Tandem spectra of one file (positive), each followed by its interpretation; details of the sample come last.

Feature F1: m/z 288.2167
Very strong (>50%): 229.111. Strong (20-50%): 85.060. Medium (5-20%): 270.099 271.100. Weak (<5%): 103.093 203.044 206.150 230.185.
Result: Tentative composition C15H30NO4+. A better scan would help confirm this. Some main peaks are unassigned, so the spectrum may be mixed. It comes off at 3.0 min.

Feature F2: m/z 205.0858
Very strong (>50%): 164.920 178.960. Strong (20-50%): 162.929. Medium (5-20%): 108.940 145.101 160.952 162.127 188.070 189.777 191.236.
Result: Reads as inorganic or metal-containing ion. (p = 0.80). It comes off at 3.0 min.

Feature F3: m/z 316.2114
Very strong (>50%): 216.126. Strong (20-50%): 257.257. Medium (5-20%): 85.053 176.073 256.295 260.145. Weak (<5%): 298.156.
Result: Tentative composition C16H30NO5+. A better scan would help confirm this. Some main peaks are unassigned, so the spectrum may be mixed. It comes off at 3.1 min.

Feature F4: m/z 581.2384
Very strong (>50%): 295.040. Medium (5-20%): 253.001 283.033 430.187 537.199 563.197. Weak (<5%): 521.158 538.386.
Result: Tentative composition C33H33N4O6+. A better scan would help confirm this. (p = 0.73). It comes off at 3.2 min.

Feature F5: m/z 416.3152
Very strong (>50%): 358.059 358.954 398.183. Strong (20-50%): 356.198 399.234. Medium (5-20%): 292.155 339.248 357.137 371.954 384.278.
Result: Tentative composition C26H42NO3+. A better scan would help confirm this. Some main peaks are unassigned, so the spectrum may be mixed. It comes off at 3.2 min.

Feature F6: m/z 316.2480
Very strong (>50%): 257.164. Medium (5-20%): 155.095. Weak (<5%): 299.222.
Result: Tentative composition C17H34NO4+. A better scan would help confirm this. It comes off at 3.3 min.

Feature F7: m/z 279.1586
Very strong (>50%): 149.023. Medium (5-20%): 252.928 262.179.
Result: Tentatively Dibutyl phthalate, CCCCOC(=O)c1ccccc1C(=O)OCCCC or a related isomer (C16H22O4, [M+H]+). (p = 0.51). It comes off at 3.3 min.
Chance of each structure for C16H22O4 [M+H]+: Dibutyl phthalate, CCCCOC(=O)c1ccccc1C(=O)OCCCC 51%; Diisobutyl phthalate, CC(C)COC(=O)c1ccccc1C(=O)OCC(C)C 7%; MEHP, CCCCC(CC)COC(=O)c1ccccc1C(=O)O 5%; not listed 37%
Peaks: 149.023 = C8H5O3+

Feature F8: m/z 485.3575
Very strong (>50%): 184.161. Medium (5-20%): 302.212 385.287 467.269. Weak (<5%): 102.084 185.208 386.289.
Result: The ion is C26H49N2O6+. A better scan would help confirm this. Some main peaks are unassigned, so the spectrum may be mixed. It comes off at 3.4 min.

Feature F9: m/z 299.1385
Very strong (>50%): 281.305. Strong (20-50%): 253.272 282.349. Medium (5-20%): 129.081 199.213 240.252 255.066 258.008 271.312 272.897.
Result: Tentative composition C17H19N2O3+. A better scan would help confirm this. Some main peaks are unassigned, so the spectrum may be mixed. It comes off at 3.5 min.

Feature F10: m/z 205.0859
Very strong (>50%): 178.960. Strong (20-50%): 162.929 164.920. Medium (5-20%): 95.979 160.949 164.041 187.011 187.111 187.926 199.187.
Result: Reads as inorganic or metal-containing ion. (p = 0.80). It comes off at 3.5 min.

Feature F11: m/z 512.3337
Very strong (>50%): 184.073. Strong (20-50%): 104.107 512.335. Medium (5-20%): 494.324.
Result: Tentatively the lipid LPC 16:0;O (C24H50NO8P, [M+H]+). (p = 0.99). It comes off at 3.6 min.
Peaks: 104.107 = C5H14NO+; 184.073 = C5H15NO4P+; 494.324 = C24H49NO7P+ (H2O lost); 512.335 = C24H51NO8P+ (precursor)

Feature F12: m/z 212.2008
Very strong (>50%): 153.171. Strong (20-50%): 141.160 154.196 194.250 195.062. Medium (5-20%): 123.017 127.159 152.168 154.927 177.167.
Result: Tentative composition C13H26NO+. A better scan would help confirm this. Some main peaks are unassigned, so the spectrum may be mixed. It comes off at 3.6 min.

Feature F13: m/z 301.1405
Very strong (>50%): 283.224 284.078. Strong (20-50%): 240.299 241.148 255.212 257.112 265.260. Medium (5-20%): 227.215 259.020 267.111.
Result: The ion is C16H22NaO4+. This ion alone may not settle the call. Some main peaks are unassigned, so the spectrum may be mixed. It comes off at 3.7 min.

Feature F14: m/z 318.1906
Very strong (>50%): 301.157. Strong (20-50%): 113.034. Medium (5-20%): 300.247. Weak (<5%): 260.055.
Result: Tentative composition C15H28NO6+. A better scan would help confirm this. Some main peaks are unassigned, so the spectrum may be mixed. It comes off at 3.7 min.

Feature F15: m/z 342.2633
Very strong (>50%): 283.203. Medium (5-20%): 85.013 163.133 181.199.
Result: Tentative composition C19H36NO4+. A better scan would help confirm this. Some main peaks are unassigned, so the spectrum may be mixed. It comes off at 3.7 min.

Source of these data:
Source: Homo sapiens
MS platform: LTQ Velos ETD
Sample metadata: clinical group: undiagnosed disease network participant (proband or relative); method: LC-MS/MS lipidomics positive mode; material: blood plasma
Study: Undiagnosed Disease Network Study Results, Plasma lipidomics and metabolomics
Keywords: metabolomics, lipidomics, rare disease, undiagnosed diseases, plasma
